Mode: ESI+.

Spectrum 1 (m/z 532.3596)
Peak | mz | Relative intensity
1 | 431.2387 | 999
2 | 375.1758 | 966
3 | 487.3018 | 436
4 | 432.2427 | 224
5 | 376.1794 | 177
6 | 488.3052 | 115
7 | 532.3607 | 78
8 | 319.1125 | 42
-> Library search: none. Tentative formulas, best first: C31H51NO4P+ 0.73. Top candidate: [M+H]+ of C31H50NO4P. Assuming C31H51NO4P+: fragment formulas: 487.3018 C29H44O4P+, 431.2387 C25H36O4P+, 375.1758 C21H28O4P+, 319.1125 C17H20O4P+. Precursor loses C2H7N to 487.3018. Eluted at 1126 s.

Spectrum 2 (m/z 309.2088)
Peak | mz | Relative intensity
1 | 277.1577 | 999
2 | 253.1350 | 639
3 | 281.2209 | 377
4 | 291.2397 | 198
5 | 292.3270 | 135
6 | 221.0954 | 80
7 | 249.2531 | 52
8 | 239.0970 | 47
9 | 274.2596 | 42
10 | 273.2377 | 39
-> Composition C18H29O4+; not identified further. This scan alone may not settle the call. Some main peaks are unassigned, so the spectrum may be mixed. Eluted at 1285 s.

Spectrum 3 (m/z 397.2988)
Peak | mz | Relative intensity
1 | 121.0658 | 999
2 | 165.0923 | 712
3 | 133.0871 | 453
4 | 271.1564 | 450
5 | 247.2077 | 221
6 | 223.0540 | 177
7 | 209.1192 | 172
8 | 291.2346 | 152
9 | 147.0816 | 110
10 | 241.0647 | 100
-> [M+H]+ of C23H40O5; a weak lead is nonoxynol 4, CCCCCCCCCc1ccc(OCCOCCOCCOCCO)cc1 or something close to it. Eluted at 1306 s.
Peak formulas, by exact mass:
  121.0658: C8H9O+
  147.0816: C10H11O+
  165.0923: C10H13O2+
  209.1192: C12H17O3+
  247.2077: C17H27O+
  271.1564: C14H23O5+
  291.2346: C19H31O2+
Structure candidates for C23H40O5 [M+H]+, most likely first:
  nonoxynol 4, CCCCCCCCCc1ccc(OCCOCCOCCOCCO)cc1: 0.06
  CCCCCCC(C)(C)c1ccc(OCCOCCOCCOCCO)cc1: 0.06
  none of these: 0.88

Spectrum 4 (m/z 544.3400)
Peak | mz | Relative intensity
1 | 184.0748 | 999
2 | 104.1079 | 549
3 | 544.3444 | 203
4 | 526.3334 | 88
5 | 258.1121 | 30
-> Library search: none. Tentative formulas, best first: C28H47N3NaO6+ 0.14. Low-mass fragments fit 104.1079 C5H14NO+. Commonly read as 104.1079 (choline), though other structures fit. Eluted at 1207 s.

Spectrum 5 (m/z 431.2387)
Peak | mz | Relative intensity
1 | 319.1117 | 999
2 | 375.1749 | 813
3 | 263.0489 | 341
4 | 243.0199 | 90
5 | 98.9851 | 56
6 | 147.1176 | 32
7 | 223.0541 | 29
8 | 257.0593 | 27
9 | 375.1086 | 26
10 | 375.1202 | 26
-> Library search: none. Tentative formulas, best first: C25H36O4P+ 0.36. Precursor loses C4H8 to 375.1749. Eluted at 1261 s.

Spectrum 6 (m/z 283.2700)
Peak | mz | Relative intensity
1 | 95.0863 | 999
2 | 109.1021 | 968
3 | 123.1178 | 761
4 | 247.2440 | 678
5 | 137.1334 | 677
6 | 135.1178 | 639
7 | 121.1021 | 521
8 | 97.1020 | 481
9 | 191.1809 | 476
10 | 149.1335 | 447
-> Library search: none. No confident formula. Eluted at 1311 s.

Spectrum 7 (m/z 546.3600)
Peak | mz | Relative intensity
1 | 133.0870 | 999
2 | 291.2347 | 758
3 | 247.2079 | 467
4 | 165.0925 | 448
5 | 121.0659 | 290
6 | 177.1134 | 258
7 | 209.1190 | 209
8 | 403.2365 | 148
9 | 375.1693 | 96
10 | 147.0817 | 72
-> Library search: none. Tentative formulas, best first: C28H53NO7P+ 0.70. Top candidate: [M+H]+ of C28H52NO7P. Assuming C28H53NO7P+: fragments: 291.2347 C19H31O2+, 247.2079 C17H27O+, 209.1190 C12H17O3+, 165.0925 C10H13O2+, 147.0817 C10H11O+, 121.0659 C8H9O+. Eluted at 1260 s.

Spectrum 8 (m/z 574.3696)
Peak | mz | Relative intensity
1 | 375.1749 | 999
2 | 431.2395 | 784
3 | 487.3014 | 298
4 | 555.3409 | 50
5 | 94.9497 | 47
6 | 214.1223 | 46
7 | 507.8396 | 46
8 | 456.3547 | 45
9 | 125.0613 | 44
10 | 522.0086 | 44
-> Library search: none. Tentative formulas, best first: C33H53NO5P+ 0.17. Eluted at 1149 s.

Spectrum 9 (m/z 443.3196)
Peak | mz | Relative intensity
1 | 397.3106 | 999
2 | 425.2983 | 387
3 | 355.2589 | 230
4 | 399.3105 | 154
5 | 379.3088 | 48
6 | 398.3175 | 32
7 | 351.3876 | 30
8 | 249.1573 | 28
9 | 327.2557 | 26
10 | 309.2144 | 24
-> Composition C28H43O4+; not identified further. This scan alone may not settle the call. Eluted at 1240 s.

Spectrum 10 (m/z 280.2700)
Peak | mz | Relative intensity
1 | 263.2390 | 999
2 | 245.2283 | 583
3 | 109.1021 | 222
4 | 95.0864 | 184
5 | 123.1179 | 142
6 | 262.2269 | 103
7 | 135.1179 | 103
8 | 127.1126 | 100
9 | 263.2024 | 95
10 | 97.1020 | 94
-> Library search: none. No confident formula. Eluted at 1057 s.

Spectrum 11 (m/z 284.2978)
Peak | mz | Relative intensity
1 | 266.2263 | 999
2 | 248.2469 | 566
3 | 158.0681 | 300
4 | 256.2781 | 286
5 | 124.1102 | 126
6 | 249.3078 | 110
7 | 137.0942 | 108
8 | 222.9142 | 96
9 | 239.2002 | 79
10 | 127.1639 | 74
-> Tentative composition C18H38NO+. Some main peaks are unassigned, so the spectrum may be mixed. Eluted at 1302 s.

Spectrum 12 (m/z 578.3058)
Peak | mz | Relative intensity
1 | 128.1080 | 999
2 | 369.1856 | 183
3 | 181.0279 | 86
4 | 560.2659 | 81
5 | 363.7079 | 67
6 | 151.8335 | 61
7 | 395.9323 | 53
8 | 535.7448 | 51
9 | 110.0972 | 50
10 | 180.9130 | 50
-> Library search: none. No confident formula. Low-mass fragments fit 128.1080 C7H14NO+, 110.0972 C7H12N+. Eluted at 1266 s.

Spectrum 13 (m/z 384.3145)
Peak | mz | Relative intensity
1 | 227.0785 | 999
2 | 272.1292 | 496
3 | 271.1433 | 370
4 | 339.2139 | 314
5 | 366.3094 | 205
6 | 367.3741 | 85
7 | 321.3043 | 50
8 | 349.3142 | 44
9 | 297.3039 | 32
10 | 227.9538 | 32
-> Tentative composition C22H42NO4+. This scan alone may not settle the call. Some main peaks are unassigned, so the spectrum may be mixed. Eluted at 1063 s.

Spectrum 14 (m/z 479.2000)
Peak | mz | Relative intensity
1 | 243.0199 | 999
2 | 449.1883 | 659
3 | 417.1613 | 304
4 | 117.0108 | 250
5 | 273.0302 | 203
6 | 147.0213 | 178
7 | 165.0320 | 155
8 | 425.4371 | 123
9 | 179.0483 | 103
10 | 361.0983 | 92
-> Tentative composition C21H37O8P2+. Eluted at 964 s.
Peak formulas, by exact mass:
  147.0213: C5H8O3P+
  165.0320: C5H10O4P+
  179.0483: C6H12O4P+
  243.0199: C6H13O6P2+
  273.0302: C7H15O7P2+
  361.0983: C15H23O6P2+
  417.1613: C19H31O6P2+
  449.1883: C20H35O7P2+

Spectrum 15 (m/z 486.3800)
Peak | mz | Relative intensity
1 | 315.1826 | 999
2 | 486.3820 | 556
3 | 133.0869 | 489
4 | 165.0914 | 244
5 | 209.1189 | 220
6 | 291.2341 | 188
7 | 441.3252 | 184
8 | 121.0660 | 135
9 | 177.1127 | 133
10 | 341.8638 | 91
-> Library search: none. No confident formula. Low-mass fragments fit 133.0869 C6H13O3+, 121.0660 C8H9O+. Commonly read as 133.0869 (polyethylene glycol unit), though other structures fit. Eluted at 1305 s.

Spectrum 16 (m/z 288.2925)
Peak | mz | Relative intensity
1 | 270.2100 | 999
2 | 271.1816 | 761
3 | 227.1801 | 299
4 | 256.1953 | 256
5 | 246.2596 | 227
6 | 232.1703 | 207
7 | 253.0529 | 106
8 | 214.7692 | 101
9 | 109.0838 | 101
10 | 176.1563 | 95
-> Tentative composition C17H38NO2+. Eluted at 955 s.

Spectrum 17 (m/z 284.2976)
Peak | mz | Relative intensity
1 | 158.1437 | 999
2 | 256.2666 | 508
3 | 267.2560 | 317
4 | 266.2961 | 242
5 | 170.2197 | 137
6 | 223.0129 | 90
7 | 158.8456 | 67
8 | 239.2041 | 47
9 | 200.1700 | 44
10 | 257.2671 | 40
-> Tentative composition C18H38NO+. Some main peaks are unassigned, so the spectrum may be mixed. Eluted at 1096 s.

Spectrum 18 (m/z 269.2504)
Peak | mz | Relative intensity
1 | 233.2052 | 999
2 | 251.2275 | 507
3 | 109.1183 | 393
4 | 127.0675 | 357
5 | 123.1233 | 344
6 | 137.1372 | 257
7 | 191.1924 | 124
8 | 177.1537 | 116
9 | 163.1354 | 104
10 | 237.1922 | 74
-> Composition C17H33O2+; not identified further. This scan alone may not settle the call. Some main peaks are unassigned, so the spectrum may be mixed. Eluted at 945 s.

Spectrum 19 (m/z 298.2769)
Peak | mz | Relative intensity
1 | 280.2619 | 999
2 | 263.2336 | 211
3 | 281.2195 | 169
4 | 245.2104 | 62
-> Composition C18H36NO2+; not identified further. Eluted at 1270 s.

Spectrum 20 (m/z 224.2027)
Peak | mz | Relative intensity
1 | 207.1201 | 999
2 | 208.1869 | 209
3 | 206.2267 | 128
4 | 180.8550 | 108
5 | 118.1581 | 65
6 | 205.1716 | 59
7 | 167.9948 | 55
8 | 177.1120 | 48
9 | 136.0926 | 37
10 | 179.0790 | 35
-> Tentative composition C14H26NO+. Some main peaks are unassigned, so the spectrum may be mixed. Eluted at 1177 s.

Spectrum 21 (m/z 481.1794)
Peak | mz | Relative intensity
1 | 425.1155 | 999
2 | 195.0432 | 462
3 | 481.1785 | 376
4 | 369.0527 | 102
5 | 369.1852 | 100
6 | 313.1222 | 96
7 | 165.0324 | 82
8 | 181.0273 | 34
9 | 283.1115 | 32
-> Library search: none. Tentative formulas, best first: C20H35O9P2+ 0.44; C25H31NaO6P+ 0.21. Precursor loses C4H8 to 425.1155. Eluted at 959 s.

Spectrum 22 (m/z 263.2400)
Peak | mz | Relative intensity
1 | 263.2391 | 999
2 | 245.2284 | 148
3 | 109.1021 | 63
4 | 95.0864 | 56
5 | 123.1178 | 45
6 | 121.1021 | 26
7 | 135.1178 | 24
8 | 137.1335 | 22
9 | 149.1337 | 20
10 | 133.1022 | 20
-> Likely the lipid FA 18:2 (C18H32O2, [M+H-H2O]+). Eluted at 1001 s.
Peak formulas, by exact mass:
  95.0864: C7H11+
  109.1021: C8H13+
  121.1021: C9H13+
  123.1178: C9H15+
  133.1022: C10H13+
  135.1178: C10H15+
  137.1335: C10H17+
  149.1337: C11H17+
  245.2284: C18H29+
  263.2391: precursor

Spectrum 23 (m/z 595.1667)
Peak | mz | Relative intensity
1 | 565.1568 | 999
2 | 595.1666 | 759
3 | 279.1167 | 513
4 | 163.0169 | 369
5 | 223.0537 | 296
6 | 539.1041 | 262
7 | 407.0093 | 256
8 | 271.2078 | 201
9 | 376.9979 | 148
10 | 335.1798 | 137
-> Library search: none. Tentative formulas, best first: C25H32NaO15+ 0.27. Precursor loses CH2O to 565.1568, C4H8 to 539.1041. Eluted at 1191 s.

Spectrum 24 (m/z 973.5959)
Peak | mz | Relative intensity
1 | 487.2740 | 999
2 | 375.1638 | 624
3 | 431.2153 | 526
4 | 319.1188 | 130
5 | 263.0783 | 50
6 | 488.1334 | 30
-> Tentative composition C58H87O8P2+. This ion alone may not settle the call. Eluted at 1262 s.

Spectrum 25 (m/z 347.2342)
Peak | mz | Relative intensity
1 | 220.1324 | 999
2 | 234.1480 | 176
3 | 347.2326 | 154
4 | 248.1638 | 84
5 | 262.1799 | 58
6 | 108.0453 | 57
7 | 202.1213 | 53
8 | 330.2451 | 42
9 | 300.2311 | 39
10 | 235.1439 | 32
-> Tentative composition C18H32N2NaO3+. Eluted at 1121 s.
Peak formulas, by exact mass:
  108.0453: C6H6NO+
  202.1213: C11H17NNaO+
  220.1324: C11H19NNaO2+
  234.1480: C12H21NNaO2+
  248.1638: C13H23NNaO2+
  262.1799: C14H25NNaO2+
  347.2326: precursor

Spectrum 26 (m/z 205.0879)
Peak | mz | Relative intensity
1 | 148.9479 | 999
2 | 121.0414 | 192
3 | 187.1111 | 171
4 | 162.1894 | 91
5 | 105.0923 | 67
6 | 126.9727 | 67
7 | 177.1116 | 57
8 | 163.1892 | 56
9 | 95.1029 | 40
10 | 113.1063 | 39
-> Tentative composition C12H13O3+. This scan alone may not settle the call. Some main peaks are unassigned, so the spectrum may be mixed. Eluted at 993 s.

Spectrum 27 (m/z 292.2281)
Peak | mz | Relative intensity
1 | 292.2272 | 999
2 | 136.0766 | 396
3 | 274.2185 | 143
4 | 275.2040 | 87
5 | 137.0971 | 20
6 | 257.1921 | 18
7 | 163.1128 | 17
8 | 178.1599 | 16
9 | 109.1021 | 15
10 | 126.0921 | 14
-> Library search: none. No confident formula. Low-mass fragments fit 137.0971 C9H13O+, 136.0766 C8H10NO+. Commonly read as 136.0766 (tyrosine immonium), though other structures fit. Eluted at 1048 s.

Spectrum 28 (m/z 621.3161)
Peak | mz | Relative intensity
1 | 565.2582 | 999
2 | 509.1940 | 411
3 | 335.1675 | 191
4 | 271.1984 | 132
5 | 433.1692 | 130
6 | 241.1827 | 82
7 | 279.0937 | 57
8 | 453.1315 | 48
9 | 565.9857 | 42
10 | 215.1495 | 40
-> Composition C33H51O7P2+; not identified further. This scan alone may not settle the call. Eluted at 1276 s.

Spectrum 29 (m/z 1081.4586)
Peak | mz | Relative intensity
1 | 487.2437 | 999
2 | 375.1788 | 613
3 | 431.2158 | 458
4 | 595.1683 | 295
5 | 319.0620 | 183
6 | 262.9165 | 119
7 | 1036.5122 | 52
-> Tentative composition C52H73O24+. Eluted at 1179 s.
Peak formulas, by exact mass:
  319.0620: C19H11O5+
  375.1788: C28H23O+
  431.2158: C17H35O12+
  487.2437: C20H39O13+
  595.1683: C27H31O15+

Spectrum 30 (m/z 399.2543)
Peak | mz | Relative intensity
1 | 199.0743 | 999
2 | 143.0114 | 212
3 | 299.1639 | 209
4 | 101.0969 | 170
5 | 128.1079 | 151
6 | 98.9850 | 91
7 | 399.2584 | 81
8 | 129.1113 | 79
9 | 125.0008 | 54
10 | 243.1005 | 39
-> Likely Tri(butoxyethyl)phosphate, CCCCOCCOP(=O)(OCCOCCCC)OCCOCCCC or a close isomer (C18H39O7P, [M+H]+). Likely class: Organic phosphoric acids and derivatives. Eluted at 1089 s.
Peak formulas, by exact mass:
  98.9850: H4O4P+
  101.0969: C6H13O+
  125.0008: C2H6O4P+
  143.0114: C2H8O5P+
  199.0743: C6H16O5P+
  299.1639: C12H28O6P+
  399.2584: precursor
Structure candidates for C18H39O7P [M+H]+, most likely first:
  Tri(butoxyethyl)phosphate, CCCCOCCOP(=O)(OCCOCCCC)OCCOCCCC: 0.45
  none of these: 0.55

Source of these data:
Organism or sample type: Mus musculus
Acquired on: LTQ Orbitrap Velos
Preparation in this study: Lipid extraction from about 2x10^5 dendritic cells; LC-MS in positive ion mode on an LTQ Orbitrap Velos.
Sample metadata: time: 4 h; treatment: mock inoculum; method: lipidomics, positive mode, LTQ Orbitrap Velos; material: dendritic cells
Project: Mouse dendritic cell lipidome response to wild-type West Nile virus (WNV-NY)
Tags: omics, proteomics, West Nile virus
Accession: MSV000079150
